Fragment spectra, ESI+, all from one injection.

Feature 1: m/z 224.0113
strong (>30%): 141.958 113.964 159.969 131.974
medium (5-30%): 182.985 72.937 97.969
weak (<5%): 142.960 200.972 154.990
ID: Reads as inorganic or metal-containing ion. Elutes at 0.2 min.

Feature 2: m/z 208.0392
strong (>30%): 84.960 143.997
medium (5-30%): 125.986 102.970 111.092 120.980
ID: Likely calcium adduct ion: CaC7H10N3O2+. Elutes at 0.1 min.

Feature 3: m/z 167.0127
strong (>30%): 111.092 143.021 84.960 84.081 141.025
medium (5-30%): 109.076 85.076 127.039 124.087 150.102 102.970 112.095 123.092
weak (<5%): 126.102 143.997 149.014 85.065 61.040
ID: Likely calcium adduct ion: CaC5H7N2O2+. A better scan would help confirm this. Elutes at 0.3 min.

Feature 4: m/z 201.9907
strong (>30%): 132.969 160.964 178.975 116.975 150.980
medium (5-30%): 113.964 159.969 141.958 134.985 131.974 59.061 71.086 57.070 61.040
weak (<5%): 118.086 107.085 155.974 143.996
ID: Reads as inorganic or metal-containing ion. Elutes at 0.1 min.

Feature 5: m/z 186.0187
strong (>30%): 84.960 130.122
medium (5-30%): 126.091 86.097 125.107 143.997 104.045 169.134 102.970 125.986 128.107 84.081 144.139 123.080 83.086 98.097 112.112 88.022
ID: Ion formula probably C10H4NO3+. May be an in-source fragment. Much of the strong signal is not assigned to this ion. Elutes at 0.4 min.

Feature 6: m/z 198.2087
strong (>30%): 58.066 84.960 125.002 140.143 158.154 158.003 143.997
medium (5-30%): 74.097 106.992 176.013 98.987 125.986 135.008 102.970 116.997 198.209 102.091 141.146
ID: Unassigned. Elutes at 0.3 min.

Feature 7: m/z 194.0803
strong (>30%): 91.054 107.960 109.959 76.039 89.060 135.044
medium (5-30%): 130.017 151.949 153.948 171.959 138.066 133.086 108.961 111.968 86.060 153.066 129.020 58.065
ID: Tentatively Phenylacetylglycine, O=C(O)CNC(=O)Cc1ccccc1 (C10H11NO3, [M+H]+). Elutes at 0.3 min.

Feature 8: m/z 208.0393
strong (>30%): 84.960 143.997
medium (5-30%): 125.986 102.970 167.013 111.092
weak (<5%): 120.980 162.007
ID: Likely calcium adduct ion: CaC7H10N3O2+. Elutes at 0.6 min.

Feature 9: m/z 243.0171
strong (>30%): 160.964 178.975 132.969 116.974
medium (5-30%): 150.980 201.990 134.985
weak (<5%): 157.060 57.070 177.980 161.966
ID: Reads as inorganic or metal-containing ion. Elutes at 0.1 min.

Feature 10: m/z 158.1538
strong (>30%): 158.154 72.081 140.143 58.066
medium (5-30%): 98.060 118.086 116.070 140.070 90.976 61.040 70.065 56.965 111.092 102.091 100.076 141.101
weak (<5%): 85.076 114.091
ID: Likely formula C9H19NO ([M+H]+, ion C9H20NO+). Elutes at 0.3 min.
Peak assignments: m/z 58.066 C3H8N+; m/z 70.065 C4H8N+ (loss of C5H12O); m/z 72.081 C4H10N+ (loss of C5H10O); m/z 100.076 C5H10NO+ (loss of C4H10); m/z 102.091 C5H12NO+ (loss of C4H8); m/z 114.091 C6H12NO+ (loss of C3H8); m/z 140.143 C9H18N+ (loss of H2O); m/z 158.154 precursor

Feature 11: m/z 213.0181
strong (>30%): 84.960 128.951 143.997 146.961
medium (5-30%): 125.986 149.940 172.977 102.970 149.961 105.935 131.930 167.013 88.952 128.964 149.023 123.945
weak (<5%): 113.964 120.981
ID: Reads as inorganic or metal-containing ion. Elutes at 0.3 min.

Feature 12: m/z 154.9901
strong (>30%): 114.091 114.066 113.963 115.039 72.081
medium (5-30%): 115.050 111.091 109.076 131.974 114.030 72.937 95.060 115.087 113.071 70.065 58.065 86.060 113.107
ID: Likely iron adduct ion: FeC4H7N2O+. A better scan would help confirm this. Elutes at 0.1 min.

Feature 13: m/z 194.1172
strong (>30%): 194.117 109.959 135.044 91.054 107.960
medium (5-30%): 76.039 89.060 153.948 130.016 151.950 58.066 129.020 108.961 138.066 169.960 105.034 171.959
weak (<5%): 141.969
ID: Ion formula C11H16NO2+; adduct and structure open. A better scan would help confirm this. Elutes at 0.3 min.

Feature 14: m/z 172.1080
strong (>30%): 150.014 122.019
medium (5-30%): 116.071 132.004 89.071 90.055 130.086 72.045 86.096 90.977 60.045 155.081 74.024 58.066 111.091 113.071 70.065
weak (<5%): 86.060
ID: Ion formula probably C7H14N3O2+. Much of the strong signal is not assigned to this ion. Elutes at 0.2 min.

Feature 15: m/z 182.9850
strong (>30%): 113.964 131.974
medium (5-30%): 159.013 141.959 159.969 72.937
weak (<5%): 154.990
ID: Reads as inorganic or metal-containing ion. Elutes at 0.4 min.

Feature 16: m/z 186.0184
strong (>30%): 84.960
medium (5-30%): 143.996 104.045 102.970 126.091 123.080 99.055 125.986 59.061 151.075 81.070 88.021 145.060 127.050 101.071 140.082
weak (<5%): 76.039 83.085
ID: Likely calcium adduct ion: CaC4H8N3O3+. Elutes at 0.1 min.

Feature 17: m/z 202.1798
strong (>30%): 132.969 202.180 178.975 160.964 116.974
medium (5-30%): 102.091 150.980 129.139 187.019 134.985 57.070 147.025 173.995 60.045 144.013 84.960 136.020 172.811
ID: Ion formula probably C11H24NO2+. Much of the strong signal is not assigned to this ion. Elutes at 0.3 min.

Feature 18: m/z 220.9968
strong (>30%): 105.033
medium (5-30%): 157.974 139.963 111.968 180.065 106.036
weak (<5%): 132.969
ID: Likely iron adduct ion: FeC3H9N4O4+. A better scan would help confirm this. Elutes at 0.3 min.

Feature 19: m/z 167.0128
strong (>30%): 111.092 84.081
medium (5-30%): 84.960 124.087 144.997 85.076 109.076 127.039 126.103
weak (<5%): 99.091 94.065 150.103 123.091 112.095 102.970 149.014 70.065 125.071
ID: No confident match or formula. Elutes at 0.6 min.

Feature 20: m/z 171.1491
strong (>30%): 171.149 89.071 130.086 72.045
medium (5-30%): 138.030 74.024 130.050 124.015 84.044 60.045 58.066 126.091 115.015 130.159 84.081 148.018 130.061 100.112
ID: Likely formula C9H18N2O ([M+H]+, ion C9H19N2O+). Elutes at 0.3 min.

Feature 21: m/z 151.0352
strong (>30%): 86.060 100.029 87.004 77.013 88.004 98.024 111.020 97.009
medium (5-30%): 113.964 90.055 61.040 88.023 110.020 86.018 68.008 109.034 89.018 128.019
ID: Likely magnesium adduct ion: MgC5H7N2O2+. A better scan would help confirm this. Elutes at 0.2 min.

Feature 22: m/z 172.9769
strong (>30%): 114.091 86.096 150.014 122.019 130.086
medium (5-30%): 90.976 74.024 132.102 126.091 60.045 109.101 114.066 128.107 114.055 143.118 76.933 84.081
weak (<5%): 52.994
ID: Unknown. Elutes at 0.3 min.

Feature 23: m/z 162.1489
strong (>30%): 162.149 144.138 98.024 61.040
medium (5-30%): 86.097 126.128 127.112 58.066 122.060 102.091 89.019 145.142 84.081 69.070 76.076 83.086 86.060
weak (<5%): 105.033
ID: Ion formula probably C8H20NO2+. Elutes at 0.5 min.
Peak assignments: m/z 58.066 C3H8N+; m/z 69.070 C5H9+ (loss of C3H11NO2); m/z 76.076 C3H10NO+ (loss of C5H10O); m/z 83.086 C6H11+ (loss of C2H9NO2); m/z 84.081 C5H10N+ (loss of C3H10O2); m/z 86.060 C4H8NO+ (loss of C4H12O); m/z 86.097 C5H12N+ (loss of C3H8O2); m/z 102.091 C5H12NO+ (loss of C3H8O); m/z 126.128 C8H16N+ (loss of 2 H2O); m/z 127.112 C8H15O+ (loss of H2O + NH3); m/z 144.138 C8H18NO+ (loss of H2O); m/z 162.149 precursor

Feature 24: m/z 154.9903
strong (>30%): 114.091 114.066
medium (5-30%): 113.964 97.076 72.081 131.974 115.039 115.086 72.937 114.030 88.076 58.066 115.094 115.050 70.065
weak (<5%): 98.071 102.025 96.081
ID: Likely iron adduct ion: FeC4H7N2O+. A better scan would help confirm this. Elutes at 0.5 min.

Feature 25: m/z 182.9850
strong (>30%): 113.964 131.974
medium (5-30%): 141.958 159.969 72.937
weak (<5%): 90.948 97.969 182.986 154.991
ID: Reads as inorganic or metal-containing ion. Elutes at 0.1 min.

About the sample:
Mass spectrometer: Q Exactive
Method: C18 RP-UHPLC, Q Exactive, positive mode
Run type: blank
